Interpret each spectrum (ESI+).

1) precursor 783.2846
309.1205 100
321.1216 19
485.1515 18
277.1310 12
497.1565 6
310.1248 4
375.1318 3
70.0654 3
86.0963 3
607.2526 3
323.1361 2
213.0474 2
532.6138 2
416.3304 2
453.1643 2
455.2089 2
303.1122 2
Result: Best ion formula, uncertain: C39H44N4NaO12+. Estimated probability 0.55. RT = 317 s.
Candidates for C39H44N4O12 [M+Na]+, with the chance of each: 0.24 Bilirubin glucuronide, C=CC1=C(C)C(=Cc2[nH]c(Cc3[nH]c(C=C4NC(=O)C(C)=C4C=C)c(C)c3CCC(=O)O)c(CCC(=O)OC3OC(C(=O)O)C(O)C(O)C3O)c2C)NC1=O; 0.20 mono(glucosyluronic acid)bilirubin, C=CC1=C(C)C(=Cc2[nH]c(Cc3[nH]c(C=C4NC(=O)C(C)=C4C=C)c(C)c3CCC(=O)OC3OC(C(=O)O)C(O)C(O)C3O)c(CCC(=O)O)c2C)NC1=O; 0.56 none of these
Annotated peaks: m/z 277.1310 C16H18N2NaO+; m/z 321.1216 C17H18N2NaO3+

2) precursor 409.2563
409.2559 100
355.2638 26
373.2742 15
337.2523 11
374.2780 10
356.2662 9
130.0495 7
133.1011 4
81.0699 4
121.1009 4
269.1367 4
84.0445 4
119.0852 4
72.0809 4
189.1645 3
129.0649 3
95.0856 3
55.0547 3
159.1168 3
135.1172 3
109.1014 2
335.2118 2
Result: Best ion formula, uncertain: C21H38NaO6+. This ion alone may not settle the call. RT = 319 s

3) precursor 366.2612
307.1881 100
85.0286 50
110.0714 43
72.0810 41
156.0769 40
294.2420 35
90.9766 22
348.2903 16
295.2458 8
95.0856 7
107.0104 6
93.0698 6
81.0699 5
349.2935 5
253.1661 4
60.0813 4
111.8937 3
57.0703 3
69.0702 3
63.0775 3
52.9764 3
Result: Tentatively the lipid CAR 12:0 (C19H37NO4, [M+Na]+). Estimated probability 0.56. RT = 320 s.
Annotated peaks: m/z 72.0810 C4H10N+; m/z 81.0699 C6H9+; m/z 85.0286 C4H5O2+; m/z 93.0698 C7H9+; m/z 95.0856 C7H11+; m/z 107.0104 C4H4NaO2+; m/z 294.2420 C18H32NO2+; m/z 307.1881 C16H28NaO4+

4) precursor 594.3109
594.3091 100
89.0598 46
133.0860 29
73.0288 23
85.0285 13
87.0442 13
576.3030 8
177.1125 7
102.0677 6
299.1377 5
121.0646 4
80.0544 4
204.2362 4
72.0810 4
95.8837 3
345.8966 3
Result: Best ion formula, uncertain: C27H48NO13+. This spectrum alone may not be enough to confirm it. Estimated probability 0.64. RT = 319 s.
Annotated peaks: m/z 73.0288 C3H5O2+; m/z 85.0285 C4H5O2+; m/z 87.0442 C4H7O2+; m/z 89.0598 C4H9O2+; m/z 121.0646 C8H9O+; m/z 133.0860 C6H13O3+; m/z 177.1125 C8H17O4+; m/z 299.1377 C14H21NO6+•; m/z 576.3030 C27H46NO12+; m/z 594.3091 C27H48NO13+ (precursor)

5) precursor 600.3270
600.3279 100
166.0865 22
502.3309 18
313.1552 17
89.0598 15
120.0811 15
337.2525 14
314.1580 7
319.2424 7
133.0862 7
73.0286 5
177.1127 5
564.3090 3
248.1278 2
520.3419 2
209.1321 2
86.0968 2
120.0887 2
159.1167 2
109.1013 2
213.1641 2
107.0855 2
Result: Small ions: 159.1167 C12H15+, 133.0862 C6H13O3+, 120.0811 C8H10N+, 109.1013 C8H13+, 107.0855 C8H11+, 89.0598 C4H9O2+, 86.0968 C5H12N+, 73.0286 C3H5O2+. Candidate ion formulas, none certain: C32H46N3O8+ (score 0.21, explains 92%); C30H51NO9P+ (score 0.08, explains 97%). RT = 317 s

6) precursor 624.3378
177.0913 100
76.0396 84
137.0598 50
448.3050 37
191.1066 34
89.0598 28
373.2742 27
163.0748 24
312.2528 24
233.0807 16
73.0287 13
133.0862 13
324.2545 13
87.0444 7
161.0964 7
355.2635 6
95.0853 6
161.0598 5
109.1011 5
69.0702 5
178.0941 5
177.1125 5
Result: Ion C32H50NO11+, likely [M+H]+ of C32H49NO11; structure open. Estimated probability 0.77. RT = 321 s.
Annotated peaks: m/z 69.0702 C5H9+; m/z 73.0287 C3H5O2+; m/z 76.0396 C2H6NO2+; m/z 87.0444 C4H7O2+; m/z 89.0598 C4H9O2+; m/z 95.0853 C7H11+; m/z 109.1011 C8H13+; m/z 133.0862 C6H13O3+; m/z 137.0598 C8H9O2+; m/z 161.0598 C10H9O2+; m/z 161.0964 C11H13O+; m/z 163.0748 C10H11O2+; m/z 177.0913 C11H13O2+; m/z 177.1125 C8H17O4+; m/z 191.1066 C12H15O2+; m/z 233.0807 C13H13O4+; m/z 312.2528 C18H34NO3+; m/z 324.2545 C19H34NO3+; m/z 355.2635 C24H35O2+; m/z 373.2742 C24H37O3+; m/z 448.3050 C26H42NO5+

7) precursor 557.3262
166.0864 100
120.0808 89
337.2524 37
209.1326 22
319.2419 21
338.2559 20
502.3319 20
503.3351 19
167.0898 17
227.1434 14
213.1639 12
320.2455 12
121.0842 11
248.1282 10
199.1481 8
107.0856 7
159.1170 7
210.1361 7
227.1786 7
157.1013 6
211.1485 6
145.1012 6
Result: Small ions: 159.1170 C12H15+, 157.1013 C12H13+, 145.1012 C11H13+, 120.0808 C8H10N+, 107.0856 C8H11+. RT = 316 s

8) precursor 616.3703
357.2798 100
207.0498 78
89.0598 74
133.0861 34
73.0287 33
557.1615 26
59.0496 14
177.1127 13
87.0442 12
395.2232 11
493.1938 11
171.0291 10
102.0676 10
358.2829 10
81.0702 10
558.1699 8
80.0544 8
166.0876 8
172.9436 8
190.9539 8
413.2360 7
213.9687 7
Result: Small ions: 171.0291 C7H7O5+, 133.0861 C6H13O3+, 89.0598 C4H9O2+, 87.0442 C4H7O2+, 81.0702 C6H9+, 73.0287 C3H5O2+, 59.0496 C3H7O+. RT = 318 s

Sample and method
Organism or sample type: Homo sapiens
Mass spectrometer: Q Exactive
Preparation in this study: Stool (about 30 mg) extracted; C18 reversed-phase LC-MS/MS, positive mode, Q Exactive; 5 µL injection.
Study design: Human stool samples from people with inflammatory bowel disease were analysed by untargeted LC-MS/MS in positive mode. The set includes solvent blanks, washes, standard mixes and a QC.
Material: feces
Clinical group: inflammatory bowel disease
Method: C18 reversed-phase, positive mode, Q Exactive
Title: SEED - Hyperbaric
